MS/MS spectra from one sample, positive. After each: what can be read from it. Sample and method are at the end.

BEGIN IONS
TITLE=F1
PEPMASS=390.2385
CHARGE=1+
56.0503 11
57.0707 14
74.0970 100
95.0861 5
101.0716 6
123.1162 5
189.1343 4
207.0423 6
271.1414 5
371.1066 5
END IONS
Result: Ion formula probably C21H32N3O4+. Estimated probability 0.80. Retention time: 433 s.
Fragment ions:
- 56.0503: C3H6N+
- 57.0707: C4H9+
- 74.0970: C4H12N+
- 95.0861: C7H11+
- 101.0716: C4H9N2O+
- 123.1162: C9H15+

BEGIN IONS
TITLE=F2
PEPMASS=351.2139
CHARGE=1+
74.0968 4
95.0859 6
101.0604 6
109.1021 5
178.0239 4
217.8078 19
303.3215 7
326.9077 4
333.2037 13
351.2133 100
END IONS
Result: Ion formula probably C18H32NaO5+. Another ion of the same compound would help confirm this. Retention time: 438 s.

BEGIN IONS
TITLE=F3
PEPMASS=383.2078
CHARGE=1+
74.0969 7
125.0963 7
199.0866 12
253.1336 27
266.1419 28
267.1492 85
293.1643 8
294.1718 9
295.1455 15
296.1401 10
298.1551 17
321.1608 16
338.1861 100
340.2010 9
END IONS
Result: Ion formula probably C21H27N4O3+. Estimated probability 0.56. Retention time: 450 s.
Fragment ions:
- 74.0969: C4H12N+
- 125.0963: C8H13O+
- 199.0866: C12H11N2O+ (loss of C9H16N2O2)
- 253.1336: C16H17N2O+ (loss of C5H10N2O2)
- 266.1419: C17H18N2O+•
- 267.1492: C17H19N2O+ (loss of C4H8N2O2)
- 295.1455: C18H19N2O2+ (loss of C3H8N2O)
- 296.1401: C17H18N3O2+ (loss of C4H9NO)
- 298.1551: C17H20N3O2+ (loss of C4H7NO)
- 321.1608: C20H21N2O2+ (loss of CH6N2O)

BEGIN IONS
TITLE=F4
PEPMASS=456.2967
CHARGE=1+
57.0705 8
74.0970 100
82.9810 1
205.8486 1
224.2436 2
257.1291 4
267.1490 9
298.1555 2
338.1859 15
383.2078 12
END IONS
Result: Small ions: 74.0970 C4H12N+. Retention time: 451 s.

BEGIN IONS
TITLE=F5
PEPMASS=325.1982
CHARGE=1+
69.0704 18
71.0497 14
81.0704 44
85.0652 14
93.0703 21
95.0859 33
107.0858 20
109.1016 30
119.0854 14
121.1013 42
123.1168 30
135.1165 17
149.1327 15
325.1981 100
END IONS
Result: Ion formula probably C16H30NaO5+. This spectrum alone may not be enough to confirm it. Estimated probability 0.58. Retention time: 451 s.
Fragment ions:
- 69.0704: C5H9+
- 71.0497: C4H7O+
- 81.0704: C6H9+
- 85.0652: C5H9O+
- 93.0703: C7H9+
- 95.0859: C7H11+
- 107.0858: C8H11+
- 109.1016: C8H13+
- 119.0854: C9H11+
- 121.1013: C9H13+
- 123.1168: C9H15+
- 135.1165: C10H15+ (loss of C6H15NaO5)
- 149.1327: C11H17+ (loss of C5H13NaO5)
- 325.1981: precursor

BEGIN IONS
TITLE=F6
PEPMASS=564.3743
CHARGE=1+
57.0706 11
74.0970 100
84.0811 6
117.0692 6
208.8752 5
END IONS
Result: Formula candidates: C28H54NO10+, score 0.49. Small ions: 84.0811 C5H10N+, 74.0970 C4H12N+. Retention time: 453 s.

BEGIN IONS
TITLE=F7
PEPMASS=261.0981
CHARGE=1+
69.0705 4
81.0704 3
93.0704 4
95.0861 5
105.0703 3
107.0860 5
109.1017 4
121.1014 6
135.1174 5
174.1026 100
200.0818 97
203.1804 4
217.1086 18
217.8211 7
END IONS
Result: C12H13N4O3+; most likely C12H12N4O3 as [M+H]+. No structure assigned. Estimated probability 0.75. Retention time: 453 s.
Fragment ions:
- 93.0704: C7H9+ (loss of C5H4N4O3)
- 107.0860: C8H11+ (loss of C4H2N4O3)
- 121.1014: C9H13+ (loss of C3N4O3)
- 174.1026: C10H12N3+ (loss of C2HNO3)
- 200.0818: C11H10N3O+ (loss of CH3NO2)
- 217.1086: C11H13N4O+ (loss of CO2)

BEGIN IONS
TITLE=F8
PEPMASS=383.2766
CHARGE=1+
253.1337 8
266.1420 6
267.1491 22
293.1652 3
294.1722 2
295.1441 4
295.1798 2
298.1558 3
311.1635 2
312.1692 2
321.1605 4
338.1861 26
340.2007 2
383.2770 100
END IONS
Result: Composition C20H40NaO5+; not identified further. Another ion of the same compound would help confirm this. Retention time: 454 s.

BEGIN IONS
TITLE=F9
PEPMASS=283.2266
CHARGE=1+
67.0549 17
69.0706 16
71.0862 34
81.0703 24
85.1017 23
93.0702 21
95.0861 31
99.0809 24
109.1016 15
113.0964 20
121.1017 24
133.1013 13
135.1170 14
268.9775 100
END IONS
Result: Composition C17H31O3+; not identified further. Estimated probability 0.92. Retention time: 458 s.
Fragment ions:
- 67.0549: C5H7+
- 69.0706: C5H9+
- 71.0862: C5H11+
- 81.0703: C6H9+
- 85.1017: C6H13+ (loss of C11H18O3)
- 93.0702: C7H9+ (loss of C10H22O3)
- 95.0861: C7H11+ (loss of C10H20O3)
- 99.0809: C6H11O+ (loss of C11H20O2)
- 109.1016: C8H13+ (loss of C9H18O3)
- 113.0964: C7H13O+ (loss of C10H18O2)
- 121.1017: C9H13+ (loss of C8H18O3)
- 133.1013: C10H13+ (loss of C7H18O3)
- 135.1170: C10H15+ (loss of C7H16O3)

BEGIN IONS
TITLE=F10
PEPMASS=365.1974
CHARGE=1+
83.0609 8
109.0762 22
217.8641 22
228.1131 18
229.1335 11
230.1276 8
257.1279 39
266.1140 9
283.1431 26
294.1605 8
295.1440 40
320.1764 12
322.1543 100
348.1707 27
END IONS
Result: Neutral losses: NH3 to 348.1707, CH3NO to 320.1764. Small ions: 109.0762 C6H9N2+, 83.0609 C4H7N2+. Retention time: 460 s.

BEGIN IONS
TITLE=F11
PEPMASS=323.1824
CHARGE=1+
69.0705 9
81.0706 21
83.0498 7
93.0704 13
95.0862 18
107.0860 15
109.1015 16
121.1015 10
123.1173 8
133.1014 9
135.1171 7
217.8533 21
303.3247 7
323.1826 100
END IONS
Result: Small ions: 135.1171 C10H15+, 133.1014 C10H13+, 123.1173 C9H15+, 121.1015 C9H13+, 109.1015 C8H13+, 107.0860 C8H11+, 95.0862 C7H11+, 93.0704 C7H9+, 83.0498 C5H7O+, 81.0706 C6H9+, 69.0705 C5H9+. Retention time: 461 s.

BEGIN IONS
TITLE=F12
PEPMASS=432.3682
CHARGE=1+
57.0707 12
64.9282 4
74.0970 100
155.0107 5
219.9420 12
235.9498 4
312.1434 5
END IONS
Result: Ion formula probably C24H50NO5+. Estimated probability 0.84. Retention time: 461 s.
Fragment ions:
- 57.0707: C4H9+
- 74.0970: C4H12N+

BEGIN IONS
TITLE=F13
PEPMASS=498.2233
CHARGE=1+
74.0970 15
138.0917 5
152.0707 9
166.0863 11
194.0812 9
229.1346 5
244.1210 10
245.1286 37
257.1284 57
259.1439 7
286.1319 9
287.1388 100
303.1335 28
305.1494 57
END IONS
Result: Composition C26H32N3O7+; not identified further. Retention time: 463 s.

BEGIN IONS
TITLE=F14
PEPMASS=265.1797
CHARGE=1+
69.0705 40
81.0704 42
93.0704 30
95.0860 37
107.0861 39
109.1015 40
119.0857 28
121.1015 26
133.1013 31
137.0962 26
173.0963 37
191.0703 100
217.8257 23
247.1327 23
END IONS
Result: Composition C16H25O3+; not identified further. Estimated probability 0.97. Retention time: 467 s.
Fragment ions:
- 69.0705: C5H9+ (loss of C11H16O3)
- 81.0704: C6H9+ (loss of C10H16O3)
- 93.0704: C7H9+ (loss of C9H16O3)
- 95.0860: C7H11+ (loss of C9H14O3)
- 107.0861: C8H11+ (loss of C8H14O3)
- 109.1015: C8H13+ (loss of C8H12O3)
- 119.0857: C9H11+ (loss of C7H14O3)
- 121.1015: C9H13+ (loss of C7H12O3)
- 133.1013: C10H13+ (loss of C6H12O3)
- 137.0962: C9H13O+ (loss of C7H12O2)

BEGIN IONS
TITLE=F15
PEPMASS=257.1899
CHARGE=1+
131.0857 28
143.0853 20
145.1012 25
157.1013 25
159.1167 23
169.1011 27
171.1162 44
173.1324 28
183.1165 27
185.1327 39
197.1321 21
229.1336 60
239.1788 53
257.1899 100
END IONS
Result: Composition C18H25O+; not identified further. Estimated probability 0.98. Retention time: 468 s.
Possible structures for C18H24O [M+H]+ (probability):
- CC(C)c1ccc2c(c1)CCC1C(=O)CCCC21C (10%)
- Cc1ccc2c(c1)C1(C)CCCC(C)(C=O)C1CC2 (5%)
- none of these (85%)
Fragment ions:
- 131.0857: C10H11+ (loss of C8H14O)
- 143.0853: C11H11+ (loss of C7H14O)
- 145.1012: C11H13+ (loss of C7H12O)
- 157.1013: C12H13+ (loss of C6H12O)
- 159.1167: C12H15+ (loss of C6H10O)
- 169.1011: C13H13+ (loss of C5H12O)
- 173.1324: C13H17+ (loss of C5H8O)
- 183.1165: C14H15+ (loss of C4H10O)
- 185.1327: C14H17+ (loss of C4H8O)
- 197.1321: C15H17+ (loss of C3H8O)
- 257.1899: precursor

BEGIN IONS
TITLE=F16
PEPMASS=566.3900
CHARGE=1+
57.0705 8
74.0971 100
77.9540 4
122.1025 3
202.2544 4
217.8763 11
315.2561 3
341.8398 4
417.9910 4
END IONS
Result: Formula candidates: C28H56NO10+, score 0.46. Small ions: 74.0971 C4H12N+, 57.0705 C4H9+. Retention time: 471 s.

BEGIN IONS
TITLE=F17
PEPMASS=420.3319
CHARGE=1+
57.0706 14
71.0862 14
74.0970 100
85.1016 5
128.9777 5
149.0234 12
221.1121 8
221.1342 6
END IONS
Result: Ion formula probably C22H46NO6+. Estimated probability 0.68. Retention time: 472 s.
Fragment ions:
- 57.0706: C4H9+
- 71.0862: C5H11+
- 74.0970: C4H12N+
- 85.1016: C6H13+

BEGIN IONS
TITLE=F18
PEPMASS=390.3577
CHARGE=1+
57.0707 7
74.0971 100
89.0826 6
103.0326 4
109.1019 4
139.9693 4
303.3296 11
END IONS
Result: Ion formula probably C22H48NO4+. Estimated probability 0.75. Retention time: 475 s.
Fragment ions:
- 57.0707: C4H9+
- 109.1019: C8H13+

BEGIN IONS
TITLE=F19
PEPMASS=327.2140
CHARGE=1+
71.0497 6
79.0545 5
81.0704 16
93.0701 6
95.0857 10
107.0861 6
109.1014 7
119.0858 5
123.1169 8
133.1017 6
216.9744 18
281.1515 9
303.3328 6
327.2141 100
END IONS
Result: Small ions: 133.1017 C10H13+, 123.1169 C9H15+, 119.0858 C9H11+, 109.1014 C8H13+, 107.0861 C8H11+, 95.0857 C7H11+, 93.0701 C7H9+, 81.0704 C6H9+, 79.0545 C6H7+, 71.0497 C4H7O+. Retention time: 483 s.

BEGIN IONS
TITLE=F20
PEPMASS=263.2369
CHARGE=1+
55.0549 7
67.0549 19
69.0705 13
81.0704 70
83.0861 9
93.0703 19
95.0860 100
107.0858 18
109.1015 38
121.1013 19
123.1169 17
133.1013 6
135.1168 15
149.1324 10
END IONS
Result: Composition C18H31O+; not identified further. Class: Fatty Acyls. Estimated probability 1.00. Retention time: 485 s.
Fragment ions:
- 55.0549: C4H7+
- 67.0549: C5H7+ (loss of C13H24O)
- 69.0705: C5H9+ (loss of C13H22O)
- 81.0704: C6H9+ (loss of C12H22O)
- 83.0861: C6H11+ (loss of C12H20O)
- 93.0703: C7H9+ (loss of C11H22O)
- 95.0860: C7H11+ (loss of C11H20O)
- 107.0858: C8H11+ (loss of C10H20O)
- 109.1015: C8H13+ (loss of C10H18O)
- 121.1013: C9H13+ (loss of C9H18O)
- 123.1169: C9H15+ (loss of C9H16O)
- 133.1013: C10H13+ (loss of C8H18O)
- 135.1168: C10H15+ (loss of C8H16O)
- 149.1324: C11H17+ (loss of C7H14O)

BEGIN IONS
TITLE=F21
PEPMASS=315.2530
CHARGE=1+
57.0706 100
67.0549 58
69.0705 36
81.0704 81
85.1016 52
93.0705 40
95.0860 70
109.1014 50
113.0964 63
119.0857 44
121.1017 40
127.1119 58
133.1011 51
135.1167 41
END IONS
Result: A weak lead: FA 18:1;O2, C18H34O4, [M+H]+. Estimated probability 0.65. Retention time: 492 s.
Fragment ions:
- 57.0706: C4H9+
- 67.0549: C5H7+
- 69.0705: C5H9+
- 81.0704: C6H9+
- 85.1016: C6H13+
- 93.0705: C7H9+
- 95.0860: C7H11+
- 109.1014: C8H13+
- 113.0964: C7H13O+
- 119.0857: C9H11+ (loss of C9H24O4)
- 121.1017: C9H13+ (loss of C9H22O4)
- 127.1119: C8H15O+ (loss of C10H20O3)
- 133.1011: C10H13+ (loss of C8H22O4)
- 135.1167: C10H15+ (loss of C8H20O4)

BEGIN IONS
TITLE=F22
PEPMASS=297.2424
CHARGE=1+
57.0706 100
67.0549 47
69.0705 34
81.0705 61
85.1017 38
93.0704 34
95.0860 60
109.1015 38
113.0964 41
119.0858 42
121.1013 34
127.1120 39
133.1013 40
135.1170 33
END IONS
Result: A weak lead: FA 18:1;O2, C18H34O4, [M+H-H2O]+. Estimated probability 0.52. Retention time: 493 s.
Fragment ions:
- 57.0706: C4H9+
- 67.0549: C5H7+
- 69.0705: C5H9+
- 81.0705: C6H9+
- 85.1017: C6H13+
- 93.0704: C7H9+
- 95.0860: C7H11+
- 109.1015: C8H13+ (loss of C10H20O3)
- 113.0964: C7H13O+ (loss of C11H20O2)
- 119.0858: C9H11+ (loss of C9H22O3)
- 121.1013: C9H13+ (loss of C9H20O3)
- 127.1120: C8H15O+ (loss of C10H18O2)
- 133.1013: C10H13+ (loss of C8H20O3)
- 135.1170: C10H15+ (loss of C8H18O3)

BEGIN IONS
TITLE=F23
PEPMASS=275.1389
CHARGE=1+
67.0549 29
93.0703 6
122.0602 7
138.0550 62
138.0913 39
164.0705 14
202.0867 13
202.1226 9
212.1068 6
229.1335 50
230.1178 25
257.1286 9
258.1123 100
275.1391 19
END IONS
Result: C15H19N2O3+; most likely C15H18N2O3 as [M+H]+. No structure assigned. Estimated probability 0.80. Retention time: 500 s.
Fragment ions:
- 67.0549: C5H7+
- 93.0703: C7H9+ (loss of C8H10N2O3)
- 122.0602: C7H8NO+ (loss of C8H11NO2)
- 138.0550: C7H8NO2+ (loss of C8H11NO)
- 138.0913: C8H12NO+ (loss of C7H7NO2)
- 164.0705: C9H10NO2+ (loss of C6H9NO)
- 202.0867: C12H12NO2+ (loss of C3H7NO)
- 202.1226: C13H16NO+ (loss of C2H3NO2)
- 212.1068: C14H14NO+ (loss of CH5NO2)
- 229.1335: C14H17N2O+ (loss of CH2O2)
- 230.1178: C14H16NO2+ (loss of CH3NO)
- 257.1286: C15H17N2O2+ (loss of H2O)
- 258.1123: C15H16NO3+ (loss of NH3)
- 275.1391: precursor

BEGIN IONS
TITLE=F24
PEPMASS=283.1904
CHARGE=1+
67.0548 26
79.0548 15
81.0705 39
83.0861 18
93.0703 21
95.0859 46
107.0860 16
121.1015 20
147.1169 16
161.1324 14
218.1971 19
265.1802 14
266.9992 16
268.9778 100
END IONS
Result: Composition C16H27O4+; not identified further. Estimated probability 0.98. Retention time: 501 s.
Fragment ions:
- 67.0548: C5H7+
- 79.0548: C6H7+
- 81.0705: C6H9+
- 83.0861: C6H11+
- 93.0703: C7H9+ (loss of C9H18O4)
- 95.0859: C7H11+ (loss of C9H16O4)
- 107.0860: C8H11+ (loss of C8H16O4)
- 121.1015: C9H13+ (loss of C7H14O4)
- 147.1169: C11H15+ (loss of C5H12O4)
- 161.1324: C12H17+ (loss of C4H10O4)
- 265.1802: C16H25O3+ (loss of H2O)

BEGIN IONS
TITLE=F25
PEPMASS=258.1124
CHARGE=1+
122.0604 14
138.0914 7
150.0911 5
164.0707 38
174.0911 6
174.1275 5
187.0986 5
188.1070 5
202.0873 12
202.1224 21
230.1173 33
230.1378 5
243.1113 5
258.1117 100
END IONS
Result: C15H16NO3+; most likely C15H15NO3 as [M+H]+. No structure assigned. Estimated probability 0.78. Retention time: 501 s.
Fragment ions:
- 122.0604: C7H8NO+ (loss of C8H8O2)
- 138.0914: C8H12NO+ (loss of C7H4O2)
- 150.0911: C9H12NO+ (loss of C6H4O2)
- 164.0707: C9H10NO2+ (loss of C6H6O)
- 174.0911: C11H12NO+ (loss of C4H4O2)
- 174.1275: C12H16N+ (loss of C3O3)
- 188.1070: C12H14NO+ (loss of C3H2O2)
- 202.0873: C12H12NO2+ (loss of C3H4O)
- 202.1224: C13H16NO+ (loss of C2O2)
- 230.1173: C14H16NO2+ (loss of CO)
- 258.1117: precursor

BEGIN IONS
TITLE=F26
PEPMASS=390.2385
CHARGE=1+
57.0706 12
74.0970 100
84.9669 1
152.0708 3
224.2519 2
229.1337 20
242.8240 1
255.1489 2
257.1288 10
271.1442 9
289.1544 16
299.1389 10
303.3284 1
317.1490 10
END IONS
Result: Formula candidates: C21H32N3O4+, score 0.39; C17H38NNaO5P+, score 0.08. Small ions: 74.0970 C4H12N+. Retention time: 506 s.

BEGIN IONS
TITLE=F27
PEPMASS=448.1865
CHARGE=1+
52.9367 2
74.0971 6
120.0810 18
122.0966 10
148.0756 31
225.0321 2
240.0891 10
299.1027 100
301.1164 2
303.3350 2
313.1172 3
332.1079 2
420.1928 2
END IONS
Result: Ion formula probably C25H26N3O5+. Estimated probability 0.73. Retention time: 507 s.
Fragment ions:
- 74.0971: C4H12N+
- 120.0810: C8H10N+
- 122.0966: C8H12N+
- 148.0756: C9H10NO+
- 240.0891: C14H12N2O2+•
- 299.1027: C16H15N2O4+ (loss of C9H11NO)

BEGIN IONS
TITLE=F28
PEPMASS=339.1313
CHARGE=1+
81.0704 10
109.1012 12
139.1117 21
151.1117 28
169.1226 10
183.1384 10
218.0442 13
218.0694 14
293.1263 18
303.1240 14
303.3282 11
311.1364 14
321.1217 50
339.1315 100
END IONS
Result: C17H20N2NaO4+; most likely C17H20N2O4 as [M+Na]+. No structure assigned. Class: Tetrapyrroles and derivatives. Another ion of the same compound would help confirm this. Estimated probability 0.80. Retention time: 509 s.
Fragment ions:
- 81.0704: C6H9+
- 109.1012: C8H13+
- 139.1117: C9H15O+
- 151.1117: C10H15O+ (loss of C7H5N2NaO3)
- 169.1226: C10H17O2+ (loss of C7H3N2NaO2)
- 218.0694: C11H10N2O3+•
- 293.1263: C16H18N2NaO2+ (loss of CH2O2)
- 321.1217: C17H18N2NaO3+ (loss of H2O)
- 339.1315: precursor

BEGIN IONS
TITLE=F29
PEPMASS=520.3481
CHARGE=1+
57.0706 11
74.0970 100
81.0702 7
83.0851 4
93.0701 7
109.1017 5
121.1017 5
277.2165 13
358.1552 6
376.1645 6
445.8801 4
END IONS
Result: Formula candidates: C26H50NO9+, score 0.80. Assuming C26H50NO9+: main product ions: 277.2165 C18H29O2+, 121.1017 C9H13+, 109.1017 C8H13+, 93.0701 C7H9+, 81.0702 C6H9+, 74.0970 C4H12N+, 57.0706 C4H9+. Retention time: 523 s.

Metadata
Species: Phormidium molle SAG 26.99
Acquired on: Q Exactive HF
Preparation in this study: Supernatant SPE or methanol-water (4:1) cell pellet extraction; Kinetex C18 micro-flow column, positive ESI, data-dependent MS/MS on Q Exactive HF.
Material: culture supernatant (SPE)
Extract: solid-phase extraction of supernatant
Method: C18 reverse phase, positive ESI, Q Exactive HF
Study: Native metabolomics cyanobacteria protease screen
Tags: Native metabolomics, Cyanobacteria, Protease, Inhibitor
